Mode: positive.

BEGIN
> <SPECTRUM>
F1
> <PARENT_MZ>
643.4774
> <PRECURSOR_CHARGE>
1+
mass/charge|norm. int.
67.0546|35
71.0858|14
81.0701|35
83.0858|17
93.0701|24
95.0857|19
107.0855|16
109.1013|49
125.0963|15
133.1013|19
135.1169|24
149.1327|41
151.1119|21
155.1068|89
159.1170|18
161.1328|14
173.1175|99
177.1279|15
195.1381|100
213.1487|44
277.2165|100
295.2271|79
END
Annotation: Best ion formula, uncertain: C36H67O9+. Another ion of the same compound would help confirm this. (p = 0.57). Retention 494 s.
Fragment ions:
295.2271: C18H31O3+
277.2165: C18H29O2+
213.1487: C12H21O3+
195.1381: C12H19O2+
177.1279: C12H17O+
173.1175: C9H17O3+
161.1328: C12H17+
159.1170: C12H15+
155.1068: C9H15O2+
151.1119: C10H15O+
149.1327: C11H17+
135.1169: C10H15+
133.1013: C10H13+
125.0963: C8H13O+
109.1013: C8H13+
107.0855: C8H11+
95.0857: C7H11+
93.0701: C7H9+
83.0858: C6H11+
81.0701: C6H9+
71.0858: C5H11+
67.0546: C5H7+

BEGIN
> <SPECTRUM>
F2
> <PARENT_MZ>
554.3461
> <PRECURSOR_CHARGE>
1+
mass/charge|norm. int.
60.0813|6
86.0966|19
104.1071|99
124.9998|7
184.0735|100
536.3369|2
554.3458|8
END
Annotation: A weak lead: PC 18:0;O, C26H52NO9P, [M+H]+. (p = 0.93). Retention 496 s.
Fragment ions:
554.3458: C26H53NO9P+ precursor
184.0735: C5H15NO4P+
124.9998: C2H6O4P+
104.1071: C5H14NO+
86.0966: C5H12N+
60.0813: C3H10N+

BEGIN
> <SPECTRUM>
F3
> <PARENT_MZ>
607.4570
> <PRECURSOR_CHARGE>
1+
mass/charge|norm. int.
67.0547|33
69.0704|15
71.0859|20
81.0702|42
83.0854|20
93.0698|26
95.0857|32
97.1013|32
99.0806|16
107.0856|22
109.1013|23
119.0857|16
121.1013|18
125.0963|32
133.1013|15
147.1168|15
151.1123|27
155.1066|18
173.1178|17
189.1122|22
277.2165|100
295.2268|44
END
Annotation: Best ion formula, uncertain: C36H63O7+. Another ion of the same compound would help confirm this. (p = 0.56). Retention 496 s.
Fragment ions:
295.2268: C18H31O3+
277.2165: C18H29O2+
189.1122: C9H17O4+
173.1178: C9H17O3+
155.1066: C9H15O2+
151.1123: C10H15O+
147.1168: C11H15+
133.1013: C10H13+
125.0963: C8H13O+
121.1013: C9H13+
119.0857: C9H11+
109.1013: C8H13+
107.0856: C8H11+
99.0806: C6H11O+
97.1013: C7H13+
95.0857: C7H11+
93.0698: C7H9+
83.0854: C6H11+
81.0702: C6H9+
71.0859: C5H11+
69.0704: C5H9+
67.0547: C5H7+

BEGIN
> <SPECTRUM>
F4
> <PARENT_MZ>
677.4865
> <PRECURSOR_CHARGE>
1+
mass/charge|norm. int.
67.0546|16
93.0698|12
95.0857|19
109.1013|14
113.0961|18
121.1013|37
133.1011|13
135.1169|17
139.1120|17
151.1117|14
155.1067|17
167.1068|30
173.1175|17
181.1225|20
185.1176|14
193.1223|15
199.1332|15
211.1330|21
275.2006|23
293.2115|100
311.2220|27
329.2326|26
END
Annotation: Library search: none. Tentative formulas, best first: C35H70N2O8P+ (score 0.23, explains 100%); C36H69O11+ (score 0.17, explains 100%). Low-mass fragments fit 173.1175 C9H17O3+, 155.1067 C9H15O2+, 151.1117 C10H15O+, 139.1120 C9H15O+, 135.1169 C10H15+, 133.1011 C10H13+, 121.1013 C9H13+, 113.0961 C7H13O+, 109.1013 C8H13+, 95.0857 C7H11+, 93.0698 C7H9+, 67.0546 C5H7+. Retention 498 s.

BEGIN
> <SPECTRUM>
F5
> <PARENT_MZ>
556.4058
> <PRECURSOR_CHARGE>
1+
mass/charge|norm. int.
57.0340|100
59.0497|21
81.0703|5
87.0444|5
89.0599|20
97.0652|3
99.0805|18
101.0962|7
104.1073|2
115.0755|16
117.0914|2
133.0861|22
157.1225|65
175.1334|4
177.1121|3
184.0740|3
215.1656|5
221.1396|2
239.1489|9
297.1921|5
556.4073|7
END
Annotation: Ion C27H58NO10+, likely [M+NH4]+ of C27H54O10; structure open. (p = 0.86). Retention 498 s.
Structure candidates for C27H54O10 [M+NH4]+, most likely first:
C=CCOCC(C)OCC(C)OCC(C)OCC(C)OCC(C)OCC(C)OCCOCCOCCO (in silico): 0.16
not listed: 0.84
Fragment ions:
556.4073: C27H58NO10+ precursor
297.1921: C13H29O7+
239.1489: C10H23O6+
157.1225: C9H17O2+
133.0861: C6H13O3+
115.0755: C6H11O2+
101.0962: C6H13O+
99.0805: C6H11O+
89.0599: C4H9O2+
87.0444: C4H7O2+
81.0703: C6H9+
59.0497: C3H7O+
57.0340: C3H5O+

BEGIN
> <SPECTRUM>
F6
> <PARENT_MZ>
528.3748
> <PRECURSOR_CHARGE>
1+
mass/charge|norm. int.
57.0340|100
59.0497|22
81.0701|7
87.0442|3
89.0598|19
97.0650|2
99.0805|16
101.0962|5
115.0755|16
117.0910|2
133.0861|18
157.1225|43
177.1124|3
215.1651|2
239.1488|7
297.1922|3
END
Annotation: Ion C25H54NO10+, likely [M+NH4]+ of C25H50O10; structure open. Likely class: Organooxygen compounds. (p = 0.88). Retention 498 s.
Structure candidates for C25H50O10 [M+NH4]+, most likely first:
C=CCOCC(C)OCC(C)OCC(C)OCC(C)OCCOCCOCCOCCOCCO (in silico): 0.18
not listed: 0.82
Fragment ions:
239.1488: C10H23O6+
157.1225: C9H17O2+
133.0861: C6H13O3+
115.0755: C6H11O2+
101.0962: C6H13O+
99.0805: C6H11O+
89.0598: C4H9O2+
81.0701: C6H9+
59.0497: C3H7O+
57.0340: C3H5O+

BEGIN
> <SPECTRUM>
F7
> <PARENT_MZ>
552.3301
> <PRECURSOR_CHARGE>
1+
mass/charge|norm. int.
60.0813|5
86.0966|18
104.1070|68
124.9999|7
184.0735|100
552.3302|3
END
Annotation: A weak lead: LPC 18:2;O2, C26H50NO9P, [M+H]+. (p = 0.91). Retention 500 s.
Fragment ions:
552.3302: C26H51NO9P+ precursor
184.0735: C5H15NO4P+
124.9999: C2H6O4P+
104.1070: C5H14NO+
86.0966: C5H12N+
60.0813: C3H10N+

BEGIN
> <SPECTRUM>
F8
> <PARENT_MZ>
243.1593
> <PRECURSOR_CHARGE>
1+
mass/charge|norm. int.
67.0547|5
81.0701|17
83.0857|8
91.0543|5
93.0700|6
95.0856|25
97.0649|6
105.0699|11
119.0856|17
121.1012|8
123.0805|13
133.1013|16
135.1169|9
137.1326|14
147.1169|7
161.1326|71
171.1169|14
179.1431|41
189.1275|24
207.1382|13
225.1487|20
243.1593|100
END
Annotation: A weak lead: FA 13:2;O2, C13H22O4, [M+H]+. (p = 0.51). Retention 500 s.
Fragment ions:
243.1593: C13H23O4+ precursor
225.1487: C13H21O3+ (H2O lost)
207.1382: C13H19O2+ (2 H2O lost)
189.1275: C13H17O+ (3 H2O lost)
179.1431: C12H19O+ (CH2O2 + H2O lost)
171.1169: C13H15+ (H8O4 lost)
161.1326: C12H17+ (CH6O4 lost)
147.1169: C11H15+ (C2H8O4 lost)
137.1326: C10H17+ (C3H6O4 lost)
135.1169: C10H15+ (C3H8O4 lost)
133.1013: C10H13+ (C3H10O4 lost)
123.0805: C8H11O+ (C5H12O3 lost)
121.1012: C9H13+ (C4H10O4 lost)
119.0856: C9H11+ (C4H12O4 lost)
105.0699: C8H9+ (C5H14O4 lost)
97.0649: C6H9O+ (C7H14O3 lost)
95.0856: C7H11+ (C6H12O4 lost)
93.0700: C7H9+ (C6H14O4 lost)
91.0543: C7H7+ (C6H16O4 lost)
83.0857: C6H11+ (C7H12O4 lost)
81.0701: C6H9+ (C7H14O4 lost)
67.0547: C5H7+ (C8H16O4 lost)

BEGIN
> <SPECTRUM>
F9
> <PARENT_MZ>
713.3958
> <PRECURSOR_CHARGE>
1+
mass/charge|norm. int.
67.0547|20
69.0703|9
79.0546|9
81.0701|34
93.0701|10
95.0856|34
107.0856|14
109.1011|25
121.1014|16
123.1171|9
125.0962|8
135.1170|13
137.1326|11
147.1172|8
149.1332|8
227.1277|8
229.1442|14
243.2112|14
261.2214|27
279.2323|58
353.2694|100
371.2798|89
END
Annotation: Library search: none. Tentative formulas, best first: C33H61O16+ (score 0.75, explains 100%). If right, neutral C33H60O16, [M+H]+. If C33H61O16+: peaks explained: 371.2798 C21H39O5+, 353.2694 C21H37O4+, 279.2323 C18H31O2+, 261.2214 C18H29O+, 243.2112 C18H27+, 229.1442 C12H21O4+, 227.1277 C12H19O4+, 149.1332 C11H17+, 147.1172 C11H15+, 137.1326 C10H17+, 135.1170 C10H15+, 125.0962 C8H13O+, 123.1171 C9H15+, 121.1014 C9H13+, 109.1011 C8H13+, 107.0856 C8H11+, 95.0856 C7H11+, 93.0701 C7H9+, 81.0701 C6H9+, 79.0546 C6H7+, 69.0703 C5H9+, 67.0547 C5H7+. Retention 501 s.

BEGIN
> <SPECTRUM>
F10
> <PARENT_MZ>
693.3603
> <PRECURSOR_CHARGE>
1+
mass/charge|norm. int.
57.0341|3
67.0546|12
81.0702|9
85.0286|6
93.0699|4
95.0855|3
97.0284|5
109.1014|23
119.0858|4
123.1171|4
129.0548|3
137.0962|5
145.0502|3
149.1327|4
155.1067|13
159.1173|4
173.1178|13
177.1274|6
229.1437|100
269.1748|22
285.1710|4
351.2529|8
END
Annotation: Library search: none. Tentative formulas, best first: C35H53N2O12+ (score 0.24, explains 100%). Low-mass fragments fit 173.1178 C9H17O3+, 155.1067 C9H15O2+, 137.0962 C9H13O+, 109.1014 C8H13+, 85.0286 C4H5O2+, 81.0702 C6H9+, 67.0546 C5H7+. Retention 502 s.

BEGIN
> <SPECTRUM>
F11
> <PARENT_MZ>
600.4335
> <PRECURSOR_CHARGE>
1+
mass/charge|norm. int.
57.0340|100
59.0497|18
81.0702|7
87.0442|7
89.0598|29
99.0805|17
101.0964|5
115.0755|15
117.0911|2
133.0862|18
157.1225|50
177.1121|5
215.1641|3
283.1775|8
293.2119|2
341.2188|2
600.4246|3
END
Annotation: Ion C29H62NO11+, likely [M+NH4]+ of C29H58O11; structure open. (p = 0.85). Retention 503 s.
Fragment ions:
177.1121: C8H17O4+
157.1225: C9H17O2+
133.0862: C6H13O3+
115.0755: C6H11O2+
101.0964: C6H13O+
99.0805: C6H11O+
89.0598: C4H9O2+
87.0442: C4H7O2+
81.0702: C6H9+
59.0497: C3H7O+
57.0340: C3H5O+

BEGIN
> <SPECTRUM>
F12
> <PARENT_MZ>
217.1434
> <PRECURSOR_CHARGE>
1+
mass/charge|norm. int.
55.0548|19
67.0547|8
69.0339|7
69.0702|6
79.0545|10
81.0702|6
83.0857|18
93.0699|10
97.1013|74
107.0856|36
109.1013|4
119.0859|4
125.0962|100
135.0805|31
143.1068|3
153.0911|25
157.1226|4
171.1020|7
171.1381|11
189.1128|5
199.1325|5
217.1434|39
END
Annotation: [M+H]+ of C11H20O4; best candidate, uncertain: azelaic acid monoethyl ester, CCOC(=O)CCCCCCCC(=O)O. (p = 0.53). Retention 503 s.
Structure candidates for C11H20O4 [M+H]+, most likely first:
azelaic acid monoethyl ester, CCOC(=O)CCCCCCCC(=O)O: 0.53
Undecanedioic acid, O=C(O)CCCCCCCCCC(=O)O: 0.03
not listed: 0.44
Fragment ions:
217.1434: C11H21O4+ precursor
199.1325: C11H19O3+ (H2O lost)
189.1128: C9H17O4+ (C2H4 lost)
171.1381: C10H19O2+ (CH2O2 lost)
171.1020: C9H15O3+ (C2H6O lost)
153.0911: C9H13O2+ (C2H8O2 lost)
135.0805: C9H11O+ (C2H10O3 lost)
125.0962: C8H13O+ (C3H8O3 lost)
119.0859: C9H11+ (C2H10O4 lost)
107.0856: C8H11+ (C3H10O4 lost)
97.1013: C7H13+ (C4H8O4 lost)
93.0699: C7H9+ (C4H12O4 lost)
83.0857: C6H11+ (C5H10O4 lost)
81.0702: C6H9+ (C5H12O4 lost)
79.0545: C6H7+ (C5H14O4 lost)
69.0702: C5H9+ (C6H12O4 lost)
69.0339: C4H5O+ (C7H16O3 lost)
67.0547: C5H7+ (C6H14O4 lost)
55.0548: C4H7+ (C7H14O4 lost)

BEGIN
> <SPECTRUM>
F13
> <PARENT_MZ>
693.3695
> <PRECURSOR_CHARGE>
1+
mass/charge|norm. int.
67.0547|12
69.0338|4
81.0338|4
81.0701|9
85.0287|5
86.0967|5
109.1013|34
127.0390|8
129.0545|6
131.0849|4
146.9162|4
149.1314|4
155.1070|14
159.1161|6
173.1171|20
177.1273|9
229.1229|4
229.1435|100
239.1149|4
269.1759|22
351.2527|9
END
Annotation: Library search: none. Tentative formulas, best first: C46H49N2O4+ (score 0.16, explains 90%). Low-mass fragments fit 155.1070 C9H15O2+, 129.0545 C6H9O3+, 127.0390 C6H7O3+, 109.1013 C8H13+, 85.0287 C4H5O2+, 81.0701 C6H9+, 67.0547 C5H7+. Retention 503 s.

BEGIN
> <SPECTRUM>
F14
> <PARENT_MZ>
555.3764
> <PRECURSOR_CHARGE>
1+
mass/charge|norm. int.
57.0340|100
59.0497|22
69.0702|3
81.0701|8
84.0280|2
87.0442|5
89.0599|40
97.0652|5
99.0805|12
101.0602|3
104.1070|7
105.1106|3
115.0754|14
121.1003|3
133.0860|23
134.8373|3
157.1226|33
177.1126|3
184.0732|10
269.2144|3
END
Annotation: Best ion formula, uncertain: C27H55O11+. Another ion of the same compound would help confirm this. (p = 0.64). Retention 505 s.
Fragment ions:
157.1226: C9H17O2+
133.0860: C6H13O3+
115.0754: C6H11O2+
99.0805: C6H11O+
97.0652: C6H9O+
89.0599: C4H9O2+
87.0442: C4H7O2+
81.0701: C6H9+
59.0497: C3H7O+
57.0340: C3H5O+

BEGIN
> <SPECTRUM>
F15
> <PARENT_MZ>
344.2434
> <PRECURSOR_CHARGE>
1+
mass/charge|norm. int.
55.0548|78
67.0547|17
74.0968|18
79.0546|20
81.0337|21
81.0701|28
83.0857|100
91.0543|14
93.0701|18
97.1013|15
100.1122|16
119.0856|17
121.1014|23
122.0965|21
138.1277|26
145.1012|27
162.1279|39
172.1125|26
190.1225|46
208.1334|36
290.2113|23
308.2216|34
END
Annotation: The ion is C18H34NO5+. This scan alone may not settle the call. (p = 0.98). Retention 506 s.
Fragment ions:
308.2216: C18H30NO3+ (2 H2O lost)
290.2113: C18H28NO2+ (3 H2O lost)
172.1125: C12H14N+ (C6H20O5 lost)
162.1279: C11H16N+ (C7H18O5 lost)
145.1012: C11H13+ (C7H21NO5 lost)
121.1014: C9H13+
119.0856: C9H11+
97.1013: C7H13+
93.0701: C7H9+
91.0543: C7H7+
83.0857: C6H11+
81.0701: C6H9+
81.0337: C5H5O+
79.0546: C6H7+
67.0547: C5H7+
55.0548: C4H7+

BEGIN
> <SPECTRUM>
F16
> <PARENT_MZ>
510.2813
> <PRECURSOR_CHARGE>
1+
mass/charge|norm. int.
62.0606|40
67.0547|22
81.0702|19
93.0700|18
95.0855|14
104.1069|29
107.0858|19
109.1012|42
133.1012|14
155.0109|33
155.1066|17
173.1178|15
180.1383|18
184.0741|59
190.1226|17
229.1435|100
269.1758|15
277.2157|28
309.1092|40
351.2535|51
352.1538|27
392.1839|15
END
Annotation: Best ion formula, uncertain: C23H45NO9P+. (p = 0.69). Retention 506 s.
Fragment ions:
392.1839: C17H31NO7P+ (C6H14O2 lost)
352.1538: C14H27NO7P+ (C9H18O2 lost)
351.2535: C21H35O4+ (C2H10NO5P lost)
309.1092: C12H22O7P+
277.2157: C18H29O2+
269.1758: C15H25O4+
229.1435: C12H21O4+
190.1226: C12H16NO+
184.0741: C5H15NO4P+
180.1383: C11H18NO+
173.1178: C9H17O3+
155.1066: C9H15O2+
155.0109: C3H8O5P+
133.1012: C10H13+
109.1012: C8H13+
107.0858: C8H11+
104.1069: C5H14NO+
95.0855: C7H11+
93.0700: C7H9+
81.0702: C6H9+
67.0547: C5H7+
62.0606: C2H8NO+

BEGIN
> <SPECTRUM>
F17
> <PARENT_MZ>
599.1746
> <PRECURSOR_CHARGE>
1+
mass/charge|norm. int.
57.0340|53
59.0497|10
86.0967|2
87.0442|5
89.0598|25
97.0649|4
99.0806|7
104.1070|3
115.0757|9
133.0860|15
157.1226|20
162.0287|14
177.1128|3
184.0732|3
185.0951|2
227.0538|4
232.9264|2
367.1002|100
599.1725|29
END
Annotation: Ion C28H32NaO13+, likely [M+Na]+ of C28H32O13; structure open. (p = 0.85). Retention 507 s.
Fragment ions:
599.1725: C28H32NaO13+ precursor
367.1002: C15H20NaO9+
227.0538: C8H12NaO6+
162.0287: C7H7NaO3+•
157.1226: C9H17O2+
133.0860: C6H13O3+
115.0757: C6H11O2+
99.0806: C6H11O+
97.0649: C6H9O+
89.0598: C4H9O2+
87.0442: C4H7O2+
59.0497: C3H7O+
57.0340: C3H5O+

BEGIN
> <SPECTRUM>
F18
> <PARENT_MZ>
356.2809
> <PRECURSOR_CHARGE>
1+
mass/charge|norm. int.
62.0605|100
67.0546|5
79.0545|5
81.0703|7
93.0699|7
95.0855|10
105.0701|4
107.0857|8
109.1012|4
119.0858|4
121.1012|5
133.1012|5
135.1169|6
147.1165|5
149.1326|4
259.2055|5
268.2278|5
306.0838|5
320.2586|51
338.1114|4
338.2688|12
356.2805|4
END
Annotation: A weak lead: NAE 18:2;O2, C20H37NO4, [M+H]+. (p = 0.79). Retention 507 s.
Fragment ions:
356.2805: C20H38NO4+ precursor
338.2688: C20H36NO3+ (H2O lost)
320.2586: C20H34NO2+ (2 H2O lost)
268.2278: C16H30NO2+ (C4H8O2 lost)
259.2055: C18H27O+ (C2H11NO3 lost)
149.1326: C11H17+
147.1165: C11H15+
135.1169: C10H15+
133.1012: C10H13+
121.1012: C9H13+
109.1012: C8H13+
107.0857: C8H11+
105.0701: C8H9+
95.0855: C7H11+
93.0699: C7H9+
81.0703: C6H9+
79.0545: C6H7+
67.0546: C5H7+
62.0605: C2H8NO+

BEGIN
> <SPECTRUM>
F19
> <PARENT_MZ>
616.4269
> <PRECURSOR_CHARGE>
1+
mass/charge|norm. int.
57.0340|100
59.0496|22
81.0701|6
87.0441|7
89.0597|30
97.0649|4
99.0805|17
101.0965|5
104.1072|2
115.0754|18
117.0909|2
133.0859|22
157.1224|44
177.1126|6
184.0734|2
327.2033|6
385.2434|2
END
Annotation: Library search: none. Tentative formulas, best first: C29H62NO12+ (score 0.26, explains 100%). Low-mass fragments fit 157.1224 C9H17O2+, 133.0859 C6H13O3+, 115.0754 C6H11O2+, 101.0965 C6H13O+, 99.0805 C6H11O+, 89.0597 C4H9O2+, 87.0441 C4H7O2+, 81.0701 C6H9+, 59.0496 C3H7O+, 57.0340 C3H5O+. Commonly read as 133.0859 (polyethylene glycol unit), 89.0597 (polyethylene glycol unit), though other structures fit. Retention 508 s.

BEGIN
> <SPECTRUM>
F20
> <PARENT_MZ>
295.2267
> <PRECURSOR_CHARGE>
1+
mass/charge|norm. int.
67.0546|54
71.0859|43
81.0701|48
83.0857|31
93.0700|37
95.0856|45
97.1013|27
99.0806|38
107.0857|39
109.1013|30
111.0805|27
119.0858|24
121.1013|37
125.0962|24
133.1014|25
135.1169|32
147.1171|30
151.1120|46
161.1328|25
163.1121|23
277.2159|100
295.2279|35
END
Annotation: Ion C18H31O3+, likely [M+H]+ of C18H30O3; structure open. Likely class: Fatty Acyls. (p = 0.96). Retention 509 s.
Fragment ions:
295.2279: C18H31O3+ precursor
277.2159: C18H29O2+ (H2O lost)
163.1121: C11H15O+ (C7H16O2 lost)
161.1328: C12H17+ (C6H14O3 lost)
151.1120: C10H15O+ (C8H16O2 lost)
147.1171: C11H15+ (C7H16O3 lost)
135.1169: C10H15+ (C8H16O3 lost)
133.1014: C10H13+ (C8H18O3 lost)
125.0962: C8H13O+ (C10H18O2 lost)
121.1013: C9H13+ (C9H18O3 lost)
119.0858: C9H11+ (C9H20O3 lost)
111.0805: C7H11O+ (C11H20O2 lost)
109.1013: C8H13+ (C10H18O3 lost)
107.0857: C8H11+ (C10H20O3 lost)
99.0806: C6H11O+ (C12H20O2 lost)
97.1013: C7H13+ (C11H18O3 lost)
95.0856: C7H11+
93.0700: C7H9+
83.0857: C6H11+
81.0701: C6H9+
71.0859: C5H11+
67.0546: C5H7+

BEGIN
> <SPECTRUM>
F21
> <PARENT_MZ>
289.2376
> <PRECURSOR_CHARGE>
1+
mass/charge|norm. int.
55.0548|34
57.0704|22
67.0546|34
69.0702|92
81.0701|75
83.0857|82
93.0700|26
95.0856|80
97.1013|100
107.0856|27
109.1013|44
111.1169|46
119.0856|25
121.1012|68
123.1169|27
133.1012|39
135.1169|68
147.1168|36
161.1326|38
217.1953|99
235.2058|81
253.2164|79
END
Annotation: Ion C16H33O4+, likely [M+H]+ of C16H32O4; structure open. Likely class: Fatty Acyls. (p = 1.00). Retention 509 s.
Structure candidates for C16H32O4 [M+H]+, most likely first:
10,16-dihydroxyhexadecanoic acid, O=C(O)CCCCCCCCC(O)CCCCCCO: 0.13
9,16-dihydroxy-palmitic acid, O=C(O)CCCCCCCC(O)CCCCCCCO: 0.05
11,16-dihydroxyhexadecanoic acid, O=C(O)CCCCCCCCCC(O)CCCCCO: 0.03
not listed: 0.79
Fragment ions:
253.2164: C16H29O2+ (2 H2O lost)
235.2058: C16H27O+ (3 H2O lost)
217.1953: C16H25+ (H8O4 lost)
147.1168: C11H15+ (C5H18O4 lost)
135.1169: C10H15+ (C6H18O4 lost)
133.1012: C10H13+ (C6H20O4 lost)
123.1169: C9H15+ (C7H18O4 lost)
121.1012: C9H13+ (C7H20O4 lost)
119.0856: C9H11+ (C7H22O4 lost)
111.1169: C8H15+ (C8H18O4 lost)
109.1013: C8H13+ (C8H20O4 lost)
107.0856: C8H11+ (C8H22O4 lost)
97.1013: C7H13+ (C9H20O4 lost)
95.0856: C7H11+ (C9H22O4 lost)
93.0700: C7H9+ (C9H24O4 lost)
83.0857: C6H11+
81.0701: C6H9+
69.0702: C5H9+
67.0546: C5H7+
57.0704: C4H9+
55.0548: C4H7+

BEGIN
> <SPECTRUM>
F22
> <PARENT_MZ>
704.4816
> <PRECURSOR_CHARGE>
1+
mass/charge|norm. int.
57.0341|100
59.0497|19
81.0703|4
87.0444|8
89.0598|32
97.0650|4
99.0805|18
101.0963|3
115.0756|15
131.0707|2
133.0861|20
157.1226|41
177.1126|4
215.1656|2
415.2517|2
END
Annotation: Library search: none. No formula scored well. Low-mass fragments fit 157.1226 C9H17O2+, 133.0861 C6H13O3+, 115.0756 C6H11O2+, 99.0805 C6H11O+, 89.0598 C4H9O2+, 87.0444 C4H7O2+, 59.0497 C3H7O+, 57.0341 C3H5O+. Commonly read as 133.0861 (polyethylene glycol unit), 89.0598 (polyethylene glycol unit), though other structures fit. Retention 516 s.

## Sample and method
Instrument: Q Exactive
This injection: extract: methanol-water 1:1; material: Burger; method: reverse phase C18, positive ESI, Q Exactive
Study: Burger ingredients common human diet
Tags: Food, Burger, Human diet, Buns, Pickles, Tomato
